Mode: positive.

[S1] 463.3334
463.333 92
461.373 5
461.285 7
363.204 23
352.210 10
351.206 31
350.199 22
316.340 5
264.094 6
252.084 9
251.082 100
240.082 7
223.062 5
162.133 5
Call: Best ion formula, uncertain: C30H43N2O2+. A better scan would help confirm this. (p = 0.82). Observed at 9.4 min.
Chance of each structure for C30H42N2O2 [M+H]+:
- 1,4-bis(2-ethylhexylamino)anthracene-9,10-dione, CCCCC(CC)CNc1ccc(NCC(CC)CCCC)c2c1C(=O)c1ccccc1C2=O: 11%
- 1,4-bis(octylamino)anthracene-9,10-dione, CCCCCCCCNc1ccc(NCCCCCCCC)c2c1C(=O)c1ccccc1C2=O: 6%
- 1-(2-ethylhexylamino)-4-(octylamino)anthracene-9,10-dione, CCCCCCCCNc1ccc(NCC(CC)CCCC)c2c1C(=O)c1ccccc1C2=O: 5%
- 1,5-bis(octylamino)anthracene-9,10-dione, CCCCCCCCNc1cccc2c1C(=O)c1cccc(NCCCCCCCC)c1C2=O: 3%
- other: 75%
Assigned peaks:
- 463.333 = C30H43N2O2+ (precursor)
- 350.199 = C22H26N2O2+•
- 251.082 = C15H11N2O2+

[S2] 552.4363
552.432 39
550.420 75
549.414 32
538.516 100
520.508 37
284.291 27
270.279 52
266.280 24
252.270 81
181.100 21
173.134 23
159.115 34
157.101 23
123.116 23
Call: Fragments with one fitting formula: 157.101 C12H13+. Observed at 9.4 min.

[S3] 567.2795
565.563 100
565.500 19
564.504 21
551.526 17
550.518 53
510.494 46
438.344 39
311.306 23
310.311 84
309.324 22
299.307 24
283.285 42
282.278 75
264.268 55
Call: Best ion formula, uncertain: C27H44NaO11+. The call may need more than this one scan. Some main peaks are unassigned, so the spectrum may be mixed. Observed at 9.4 min.

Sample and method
Sample origin: Homo sapiens
Acquired on: maXis impact HD
Preparation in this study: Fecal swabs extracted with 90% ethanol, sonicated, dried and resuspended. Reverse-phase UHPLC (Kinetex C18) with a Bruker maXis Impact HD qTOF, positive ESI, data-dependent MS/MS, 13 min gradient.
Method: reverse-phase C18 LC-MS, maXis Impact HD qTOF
Extract: 90% ethanol-water
Material: stool (fecal swab)
Dataset: American Gut Phase 1 - Metabolomics
MassIVE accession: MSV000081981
